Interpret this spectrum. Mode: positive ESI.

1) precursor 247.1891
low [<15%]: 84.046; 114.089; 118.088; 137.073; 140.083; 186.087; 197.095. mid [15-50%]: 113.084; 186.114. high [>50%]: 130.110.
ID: No confident formula. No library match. Retention 15 s.

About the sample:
Sample origin: Homo sapiens
Instrument: impact
This injection: clinical group: ulcerative colitis; material: feces; treatment: surgery (ileocolonic resection or colectomy)
Title: SEED Grants - IBD Fecal
Keywords: GNPS, IBD, Fecal, Metabolomics
